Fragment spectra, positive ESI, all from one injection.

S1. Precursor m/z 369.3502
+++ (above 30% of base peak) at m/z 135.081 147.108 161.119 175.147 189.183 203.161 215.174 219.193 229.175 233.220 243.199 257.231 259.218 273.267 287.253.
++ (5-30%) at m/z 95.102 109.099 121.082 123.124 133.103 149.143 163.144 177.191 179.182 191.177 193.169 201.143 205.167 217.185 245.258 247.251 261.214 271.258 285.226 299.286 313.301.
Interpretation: Ion formula probably C27H45+. A better scan would help confirm this. Some main peaks are unassigned, so the spectrum may be mixed. Retention time: 27.9 min.

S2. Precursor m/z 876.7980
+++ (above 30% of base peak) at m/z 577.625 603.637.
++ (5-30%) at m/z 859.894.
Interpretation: Ion formula probably C55H106NO6+. Retention time: 28.3 min.
Fragment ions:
- 577.625: C40H81O+

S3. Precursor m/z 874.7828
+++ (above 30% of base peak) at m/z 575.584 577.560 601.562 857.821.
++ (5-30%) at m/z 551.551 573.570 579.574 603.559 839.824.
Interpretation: Composition C55H104NO6+; not identified further. A better scan would help confirm this. Retention time: 28.0 min.

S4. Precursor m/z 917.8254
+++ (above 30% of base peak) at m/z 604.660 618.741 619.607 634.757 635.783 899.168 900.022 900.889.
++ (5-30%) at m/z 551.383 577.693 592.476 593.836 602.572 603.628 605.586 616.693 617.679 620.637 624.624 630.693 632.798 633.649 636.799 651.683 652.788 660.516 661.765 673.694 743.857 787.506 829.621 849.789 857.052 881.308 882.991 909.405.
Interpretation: Ion formula probably C57H109N2O6+. Another ion of the same compound would help confirm this. Retention time: 28.2 min.

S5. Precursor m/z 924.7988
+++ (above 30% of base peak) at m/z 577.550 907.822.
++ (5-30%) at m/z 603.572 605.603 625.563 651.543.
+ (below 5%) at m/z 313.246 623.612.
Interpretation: Ion formula probably C59H106NO6+. Retention time: 27.9 min.

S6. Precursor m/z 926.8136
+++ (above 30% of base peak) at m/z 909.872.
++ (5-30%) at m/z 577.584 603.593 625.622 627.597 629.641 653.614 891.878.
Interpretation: Composition C59H108NO6+; not identified further. A better scan would help confirm this. Some main peaks are unassigned, so the spectrum may be mixed. Retention time: 28.0 min.

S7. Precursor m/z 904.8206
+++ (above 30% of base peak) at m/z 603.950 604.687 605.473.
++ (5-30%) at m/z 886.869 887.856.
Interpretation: Ion formula probably C57H108NO6+. What was isolated is the M+2 isotope of that ion. Retention time: 28.2 min.

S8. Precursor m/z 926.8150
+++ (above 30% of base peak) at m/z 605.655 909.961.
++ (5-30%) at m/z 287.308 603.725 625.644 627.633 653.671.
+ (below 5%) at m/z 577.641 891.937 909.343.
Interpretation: Ion formula probably C59H108NO6+. Retention time: 28.1 min.

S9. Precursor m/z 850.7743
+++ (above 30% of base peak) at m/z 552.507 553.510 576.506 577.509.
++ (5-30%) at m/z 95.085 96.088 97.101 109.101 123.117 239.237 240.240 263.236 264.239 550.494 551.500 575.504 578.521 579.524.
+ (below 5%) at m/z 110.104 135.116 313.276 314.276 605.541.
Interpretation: Composition C53H102NO6+; not identified further. What was isolated is the M+2 isotope of that ion. Retention time: 27.9 min.

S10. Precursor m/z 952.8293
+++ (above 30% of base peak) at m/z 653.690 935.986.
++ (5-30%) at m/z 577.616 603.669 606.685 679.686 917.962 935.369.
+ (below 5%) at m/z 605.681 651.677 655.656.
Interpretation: Ion formula probably C61H110NO6+. A better scan would help confirm this. Retention time: 28.0 min.

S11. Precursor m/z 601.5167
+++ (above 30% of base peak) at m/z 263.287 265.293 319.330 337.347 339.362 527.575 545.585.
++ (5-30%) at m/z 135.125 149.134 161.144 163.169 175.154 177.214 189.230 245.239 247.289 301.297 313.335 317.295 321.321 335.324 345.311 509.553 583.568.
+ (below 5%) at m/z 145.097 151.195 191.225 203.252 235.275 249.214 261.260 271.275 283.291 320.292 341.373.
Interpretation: Ion formula probably C39H69O4+. A better scan would help confirm this. Retention time: 27.9 min.

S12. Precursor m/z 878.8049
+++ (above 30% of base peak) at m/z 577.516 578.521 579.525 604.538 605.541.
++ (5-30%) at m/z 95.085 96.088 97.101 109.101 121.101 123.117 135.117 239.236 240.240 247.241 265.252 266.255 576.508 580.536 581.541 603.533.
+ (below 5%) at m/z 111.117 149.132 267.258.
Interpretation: Ion formula probably C55H106NO6+. What was isolated is the M+2 isotope of that ion. Retention time: 28.3 min.

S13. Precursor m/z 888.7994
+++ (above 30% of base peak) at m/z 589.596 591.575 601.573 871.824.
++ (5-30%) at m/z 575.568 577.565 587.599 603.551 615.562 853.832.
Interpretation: Ion formula probably C56H106NO6+. Retention time: 28.1 min.

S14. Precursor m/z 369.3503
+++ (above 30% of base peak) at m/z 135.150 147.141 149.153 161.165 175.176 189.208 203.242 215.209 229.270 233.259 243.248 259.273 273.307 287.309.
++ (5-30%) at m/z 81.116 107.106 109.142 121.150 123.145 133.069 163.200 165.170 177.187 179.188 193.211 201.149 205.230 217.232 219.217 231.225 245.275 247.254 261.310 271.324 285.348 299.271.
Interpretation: Ion formula probably C27H45+. A better scan would help confirm this. Some main peaks are unassigned, so the spectrum may be mixed. Retention time: 28.1 min.

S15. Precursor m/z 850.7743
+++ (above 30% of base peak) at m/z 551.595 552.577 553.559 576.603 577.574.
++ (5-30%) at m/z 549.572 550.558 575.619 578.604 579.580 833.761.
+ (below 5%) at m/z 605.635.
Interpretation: Ion formula probably C53H102NO6+. What was isolated is the M+2 isotope of that ion. Retention time: 27.9 min.

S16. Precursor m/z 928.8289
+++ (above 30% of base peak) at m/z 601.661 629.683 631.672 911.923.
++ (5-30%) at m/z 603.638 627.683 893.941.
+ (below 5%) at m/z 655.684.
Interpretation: Ion formula probably C59H110NO6+. Retention time: 28.3 min.

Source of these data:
Acquired on: LTQ Velos ETD
Run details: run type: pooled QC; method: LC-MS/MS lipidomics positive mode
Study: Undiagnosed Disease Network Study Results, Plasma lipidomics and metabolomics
